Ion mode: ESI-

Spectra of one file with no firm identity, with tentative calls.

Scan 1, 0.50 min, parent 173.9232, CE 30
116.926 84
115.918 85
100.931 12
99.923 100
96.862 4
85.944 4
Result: Reads as inorganic or metal-containing ion.

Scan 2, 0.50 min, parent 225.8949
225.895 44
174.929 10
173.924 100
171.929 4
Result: Reads as inorganic or metal-containing ion. A better scan would help confirm this.

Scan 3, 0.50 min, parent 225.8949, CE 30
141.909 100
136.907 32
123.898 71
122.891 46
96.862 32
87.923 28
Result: Reads as inorganic or metal-containing ion.

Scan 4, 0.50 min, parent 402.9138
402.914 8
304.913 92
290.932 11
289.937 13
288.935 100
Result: Reads as inorganic or metal-containing ion.

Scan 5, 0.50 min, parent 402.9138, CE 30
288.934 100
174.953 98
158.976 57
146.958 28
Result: Reads as inorganic or metal-containing ion. A better scan would help confirm this.

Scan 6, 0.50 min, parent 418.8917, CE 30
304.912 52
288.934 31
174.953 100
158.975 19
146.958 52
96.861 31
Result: Reads as inorganic or metal-containing ion.

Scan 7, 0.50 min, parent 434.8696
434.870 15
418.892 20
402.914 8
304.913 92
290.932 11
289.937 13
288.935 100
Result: Reads as inorganic or metal-containing ion.

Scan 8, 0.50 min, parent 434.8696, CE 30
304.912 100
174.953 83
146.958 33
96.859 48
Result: Reads as inorganic or metal-containing ion.

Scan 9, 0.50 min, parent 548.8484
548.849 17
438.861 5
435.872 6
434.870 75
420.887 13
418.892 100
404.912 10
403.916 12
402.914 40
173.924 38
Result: Reads as inorganic or metal-containing ion.

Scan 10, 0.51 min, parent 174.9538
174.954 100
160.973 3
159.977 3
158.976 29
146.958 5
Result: Reads as inorganic or metal-containing ion.

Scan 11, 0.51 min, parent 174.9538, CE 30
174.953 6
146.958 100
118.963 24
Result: Likely calcium adduct ion: CaC3H3O6-.

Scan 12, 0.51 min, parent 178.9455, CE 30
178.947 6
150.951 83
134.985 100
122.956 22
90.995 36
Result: Reads as inorganic or metal-containing ion.

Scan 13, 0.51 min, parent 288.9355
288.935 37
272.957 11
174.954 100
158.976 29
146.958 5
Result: Reads as inorganic or metal-containing ion.

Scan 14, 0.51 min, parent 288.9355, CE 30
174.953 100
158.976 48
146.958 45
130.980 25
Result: Reads as inorganic or metal-containing ion.

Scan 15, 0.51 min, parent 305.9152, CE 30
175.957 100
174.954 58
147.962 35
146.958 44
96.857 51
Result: Reads as inorganic or metal-containing ion.

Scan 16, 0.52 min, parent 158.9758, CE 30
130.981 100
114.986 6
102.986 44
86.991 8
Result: Likely magnesium adduct ion: MgC3H3O6-.

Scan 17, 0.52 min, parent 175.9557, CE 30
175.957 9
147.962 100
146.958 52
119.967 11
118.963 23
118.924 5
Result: Reads as inorganic or metal-containing ion.

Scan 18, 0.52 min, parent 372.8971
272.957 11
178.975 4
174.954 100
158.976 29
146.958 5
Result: Reads as inorganic or metal-containing ion.

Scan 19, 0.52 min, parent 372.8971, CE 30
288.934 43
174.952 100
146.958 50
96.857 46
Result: Reads as inorganic or metal-containing ion. A better scan would help confirm this.
